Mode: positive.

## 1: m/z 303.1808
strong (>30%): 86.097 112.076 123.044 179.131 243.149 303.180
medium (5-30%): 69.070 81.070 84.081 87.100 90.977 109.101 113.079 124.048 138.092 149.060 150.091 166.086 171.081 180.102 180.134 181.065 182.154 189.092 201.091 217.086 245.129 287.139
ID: Low-mass fragments fit 166.086 C9H12NO2+, 150.091 C9H12NO+, 138.092 C8H12NO+, 112.076 C6H10NO+, 109.101 C8H13+, 86.097 C5H12N+, 84.081 C5H10N+, 81.070 C6H9+, 69.070 C5H9+. Often a marker: 86.097 (leucine or isoleucine immonium), 84.081 (lysine or pipecolate immonium); isomers are possible. Formula: undetermined. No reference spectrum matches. Retention time: 243 s.

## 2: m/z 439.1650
strong (>30%): 207.092 [C14H11N2+] 315.170 [C16H21N5O2+•]
medium (5-30%): 67.055 [C5H7+] 70.065 [C4H8N+] 81.034 [C5H5O+] 81.070 [C6H9+] 83.086 [C6H11+] 89.060 93.070 [C7H9+] 95.086 [C7H11+] 101.060 [C5H9O2+] 107.086 [C8H11+] 119.086 [C9H11+] 133.101 [C10H13+] 151.076 169.053 [C8H10ClN2+] 180.081 [C13H10N+] 180.102 190.066 [C14H8N+] 192.081 [C14H10N+] 206.084 208.096 223.087 [C14H11N2O+] 235.098 [C14H11N4+] 236.101 258.102 [C17H12N3+] 287.175 375.138
ID: Ion C22H24ClN6O2+, likely [M+H]+ of C22H23ClN6O2; structure open. Retention time: 243 s.
Possible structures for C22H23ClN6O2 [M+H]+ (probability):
  CC(O)CCc1nc(Cl)c(CO)n1Cc1ccc(-c2ccccc2-c2nn[nH]n2)cc1, p=19%
  CCCC(O)c1nc(Cl)c(CO)n1Cc1ccc(-c2ccccc2-c2nn[nH]n2)cc1, p=8%
  CCCCc1nc(Cl)c(C(O)O)n1Cc1ccc(-c2ccccc2-c2nn[nH]n2)cc1, p=7%
  not listed, p=66%

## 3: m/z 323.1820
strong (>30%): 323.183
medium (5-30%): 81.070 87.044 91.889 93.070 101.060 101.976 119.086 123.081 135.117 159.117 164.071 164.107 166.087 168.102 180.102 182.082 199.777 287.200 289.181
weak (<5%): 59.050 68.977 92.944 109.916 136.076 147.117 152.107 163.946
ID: Ion formula probably C16H28NaO5+. This ion alone may not settle the call. Retention time: 243 s.

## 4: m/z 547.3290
strong (>30%): 255.149 [C16H19N2O+] 422.244 [C25H32N3O3+] 423.247
medium (5-30%): 55.055 [C4H7+] 83.086 [C6H11+] 126.092 [C7H12NO+] 256.153 271.144 [C16H19N2O2+] 547.328 [precursor]
weak (<5%): 180.102 410.177 502.390
ID: Ion C32H43N4O4+, likely [M+H]+ of C32H42N4O4; structure open. Class: Tetrapyrroles and derivatives. Retention time: 247 s.

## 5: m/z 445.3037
strong (>30%): 445.304 [precursor]
medium (5-30%): 153.100 [C6H14N2NaO+] 181.095 [C7H14N2NaO2+]
weak (<5%): 81.033 [C5H5O+] 81.070 [C6H9+] 91.889 93.070 [C7H9+] 95.049 [C6H7O+] 95.086 [C7H11+] 97.065 [C6H9O+] 99.081 [C6H11O+] 109.101 [C8H13+] 119.086 [C9H11+] 121.101 [C9H13+] 131.929 133.065 [C9H9O+] 133.102 [C10H13+] 135.081 [C9H11O+] 137.060 [C8H9O2+] 143.086 [C11H11+] 149.132 [C11H17+] 159.117 [C12H15+] 163.084 [C7H12N2NaO+] 166.181 221.202 [C14H25N2+] 327.939 404.753 427.293 [C24H40N2NaO3+ (loss of H2O)]
ID: Ion formula probably C24H42N2NaO4+. Retention time: 253 s.

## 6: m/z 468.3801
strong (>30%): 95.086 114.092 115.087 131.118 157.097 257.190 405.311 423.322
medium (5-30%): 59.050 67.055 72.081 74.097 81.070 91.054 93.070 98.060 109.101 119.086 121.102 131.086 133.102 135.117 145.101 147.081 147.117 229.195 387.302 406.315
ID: Losses from the precursor: C2H7N to 423.322. Low-mass fragments fit 157.097 C7H13N2O2+, 147.117 C11H15+, 145.101 C11H13+, 135.117 C10H15+, 133.102 C10H13+, 131.118 C6H15N2O+, 131.086 C10H11+, 121.102 C9H13+, 119.086 C9H11+, 115.087 C5H11N2O+, 114.092 C6H12NO+, 109.101 C8H13+, 98.060 C5H8NO+, 95.086 C7H11+, 93.070 C7H9+, 91.054 C7H7+, 81.070 C6H9+, 74.097 C4H12N+, 72.081 C4H10N+, 67.055 C5H7+, 59.050 C3H7O+. Ranked ion formulas (unconfirmed): C26H50N3O4+ (95% of fragment height). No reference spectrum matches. Retention time: 253 s.

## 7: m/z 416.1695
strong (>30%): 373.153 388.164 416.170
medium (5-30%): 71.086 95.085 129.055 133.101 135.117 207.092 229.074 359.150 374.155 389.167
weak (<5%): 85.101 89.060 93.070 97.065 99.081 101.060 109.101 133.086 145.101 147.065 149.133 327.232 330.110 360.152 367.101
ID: Ion formula probably C21H23N5NaO3+. Retention time: 254 s.

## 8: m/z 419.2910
strong (>30%): 207.092 [C14H11N2+]
medium (5-30%): 67.055 [C5H7+] 70.065 [C4H8N+] 81.070 [C6H9+] 93.070 [C7H9+] 97.065 [C6H9O+] 107.086 [C8H11+] 109.101 [C8H13+] 114.092 [C6H12NO+] 119.086 [C9H11+] 121.101 [C9H13+] 131.118 [C6H15N2O+] 147.081 [C10H11O+] 169.053 [C11H7NO+•] 180.081 [C13H10N+] 192.081 [C14H10N+] 206.084 225.164 [C17H21+] 235.098 [C13H15O4+] 253.159 271.168 339.161 367.299 375.138 385.311 401.280 [C24H37N2O3+ (loss of H2O)] 402.284 403.144
ID: Ion formula probably C24H39N2O4+. This scan alone may not settle the call. Retention time: 256 s.

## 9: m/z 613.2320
strong (>30%): 423.112 [C24H17FN2NaO3+] 424.117 462.132 478.200 570.177 [C30H28FN2NaO7+•] 613.233 [precursor]
medium (5-30%): 62.022 91.888 95.049 [C6H7O+] 145.072 180.103 207.092 [C14H11N2+] 222.957 411.238 431.757 463.135 477.192 [C28H29O7+] 479.203 481.153 495.666 571.181 584.081
weak (<5%): 59.950
ID: Ion C33H35FN2NaO7+, likely [M+Na]+ of C33H35FN2O7; structure open. This ion alone may not settle the call. Retention time: 259 s.

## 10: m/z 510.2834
strong (>30%): 207.092 235.098 [C14H14NNaO+•] 376.177 [C20H26NO6+]
medium (5-30%): 180.081 [C13H10N+] 190.066 [C14H8N+] 206.084 208.096 236.102 377.180
ID: Ion formula probably C28H41NNaO6+. This ion alone may not settle the call. Retention time: 259 s.

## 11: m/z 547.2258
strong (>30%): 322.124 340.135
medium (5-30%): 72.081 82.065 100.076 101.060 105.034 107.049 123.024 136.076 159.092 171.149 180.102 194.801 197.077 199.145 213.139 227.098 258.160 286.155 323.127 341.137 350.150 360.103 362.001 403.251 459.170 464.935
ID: Low-mass fragments fit 171.149 C9H19N2O+, 159.092 C10H11N2+, 136.076 C8H10NO+, 107.049 C7H7O+, 101.060 C5H9O2+, 100.076 C5H10NO+, 82.065 C5H8N+, 72.081 C4H10N+. Often a marker: 136.076 (tyrosine immonium); isomers are possible. Formula: undetermined. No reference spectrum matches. Retention time: 261 s.

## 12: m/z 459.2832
strong (>30%): 459.283 [precursor]
medium (5-30%): 81.070 [C6H9+] 169.095 [C6H14N2NaO2+] 178.078 [C14H10+•] 207.092 [C14H11N2+] 358.121
weak (<5%): 51.031 69.070 [C5H9+] 71.049 [C4H7O+] 81.034 [C5H5O+] 95.085 [C7H11+] 103.039 [C4H7O3+] 107.086 [C8H11+] 109.101 [C8H13+] 115.076 [C6H11O2+] 119.086 [C9H11+] 121.101 [C9H13+] 123.081 [C8H11O+] 133.102 [C10H13+] 135.081 [C9H11O+] 149.096 [C10H13O+] 159.117 [C12H15+] 208.095 251.100 [C10H16N2NaO4+] 359.124 360.117 371.260 387.135
ID: Ion formula probably C24H40N2NaO5+. This ion alone may not settle the call. Retention time: 262 s.

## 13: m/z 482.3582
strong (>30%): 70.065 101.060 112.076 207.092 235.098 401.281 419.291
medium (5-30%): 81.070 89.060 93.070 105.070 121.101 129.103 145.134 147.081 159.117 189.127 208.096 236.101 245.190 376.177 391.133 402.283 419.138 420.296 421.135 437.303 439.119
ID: Low-mass fragments fit 159.117 C12H15+, 145.134 C7H17N2O+, 129.103 C6H13N2O+, 121.101 C9H13+, 112.076 C6H10NO+, 105.070 C8H9+, 101.060 C5H9O2+, 93.070 C7H9+, 89.060 C4H9O2+, 81.070 C6H9+, 70.065 C4H8N+. Often a marker: 70.065 (proline immonium); isomers are possible. Formula: undetermined. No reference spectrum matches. Retention time: 262 s.

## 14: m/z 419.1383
strong (>30%): 207.092 [C14H11N2+]
medium (5-30%): 67.055 [C5H7+] 70.065 [C4H8N+] 71.050 [C4H7O+] 93.070 [C7H9+] 95.086 [C7H11+] 107.086 [C8H11+] 109.102 [C8H13+] 112.076 [C6H10NO+] 114.092 [C6H12NO+] 131.118 179.086 [C14H11+] 208.096 285.114 [C18H13N4+] 306.079 [C18H13ClN3+] 321.090 [C18H14ClN4+ (loss of C4H6N2O)] 376.121 391.133 401.280
weak (<5%): 72.081 [C4H10N+] 79.054 [C6H7+] 81.070 [C6H9+] 91.888 121.102 [C9H13+] 147.081 [C10H11O+] 180.081 [C13H10N+] 243.093 [C17H11N2+] 253.159
ID: Ion C22H20ClN6O+, likely [M+H]+ of C22H19ClN6O; structure open. Retention time: 263 s.

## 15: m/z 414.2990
strong (>30%): 414.298 [precursor]
medium (5-30%): 69.070 [C5H9+] 81.070 [C6H9+] 90.977 93.070 [C7H9+] 95.086 [C7H11+] 107.086 [C8H11+] 109.101 [C8H13+] 119.086 [C9H11+] 121.102 [C9H13+] 133.102 [C10H13+] 135.117 [C10H15+] 147.117 [C11H15+] 149.096 [C10H13O+] 149.133 [C11H17+] 159.117 [C12H15+] 175.149 [C13H19+] 255.211 [C19H27+] 339.268 357.277
weak (<5%): 123.081 [C8H11O+] 137.097 [C9H13O+] 145.101 [C11H13+] 151.076 [C9H11O2+] 177.164 [C13H21+] 191.118 211.148 [C16H19+] 397.310
ID: Ion formula probably C26H40NO3+. May be an in-source fragment. Retention time: 268 s.

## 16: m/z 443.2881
strong (>30%): 443.288 [precursor]
weak (<5%): 69.070 [C5H9+] 81.070 [C6H9+] 87.044 [C4H7O2+] 95.086 [C7H11+] 102.009 [C5H3NaO+•] 103.039 [C4H7O3+] 105.070 [C8H9+] 109.101 [C8H13+] 119.086 [C9H11+] 121.101 [C9H13+] 123.081 [C8H11O+] 133.101 [C10H13+] 135.081 [C9H11O+] 149.096 [C10H13O+] 151.076 [C9H11O2+] 153.100 [C6H14N2NaO+] 157.101 [C12H13+] 159.117 [C12H15+] 179.107 [C11H15O2+] 183.047 191.107 [C12H15O2+] 235.106 [C10H16N2NaO3+] 235.170 [C15H23O2+] 282.329 300.354 300.376 363.806
ID: Ion C24H40N2NaO4+, likely [M+Na]+ of C24H40N2O4; structure open. This ion alone may not settle the call. Retention time: 270 s.

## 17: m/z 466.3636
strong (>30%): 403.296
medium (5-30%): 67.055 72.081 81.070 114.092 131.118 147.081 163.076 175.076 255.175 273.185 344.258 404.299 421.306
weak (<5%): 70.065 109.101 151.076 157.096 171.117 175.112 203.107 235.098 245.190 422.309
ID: Low-mass fragments fit 131.118 C6H15N2O+, 114.092 C6H12NO+, 81.070 C6H9+, 72.081 C4H10N+, 67.055 C5H7+. Ranked ion formulas (unconfirmed): C26H48N3O4+ (79% of fragment height). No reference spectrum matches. Retention time: 270 s.

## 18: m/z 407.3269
strong (>30%): 114.092 [C6H12NO+] 131.118 [C6H15N2O+] 309.258 [C23H33+ (loss of CH10N2O3)] 327.268 [C23H35O+ (loss of CH8N2O2)] 337.253 355.263 373.274
medium (5-30%): 72.081 [C4H10N+] 81.070 [C6H9+] 95.086 [C7H11+] 107.086 [C8H11+] 109.101 [C8H13+] 115.087 [C5H11N2O+] 119.086 [C9H11+] 121.101 [C9H13+] 133.102 [C10H13+] 145.102 [C11H13+] 147.117 [C11H15+] 149.133 [C11H17+] 161.133 [C12H17+] 199.149 [C15H19+] 215.179 [C16H23+] 259.205 [C18H27O+] 319.242 328.271 356.267 374.277 391.285
ID: Ion formula probably C24H43N2O3+. This scan alone may not settle the call. Retention time: 270 s.

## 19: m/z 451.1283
strong (>30%): 180.081 [C13H10N+] 190.066 [C14H8N+] 207.092 [C14H11N2+] 235.098 [C14H11N4+]
medium (5-30%): 81.070 [C6H9+] 95.086 [C7H11+] 109.101 [C8H13+] 126.092 [C7H12NO+] 135.117 [C10H15+] 153.070 [C12H9+] 178.078 [C14H10+•] 192.068 206.084 [C14H10N2+•] 208.095 210.091 [C14H12NO+] 236.101 403.295
weak (<5%): 67.055 [C5H7+] 70.065 [C4H8N+] 79.055 [C6H7+] 85.065 [C5H9O+] 107.086 [C8H11+] 140.050 [C10H6N+] 175.148 205.076 [C14H9N2+] 227.180 249.113 [C15H13N4+] 251.093 [C14H11N4O+]
ID: Ion formula probably C22H20ClN6O3+. Retention time: 271 s.
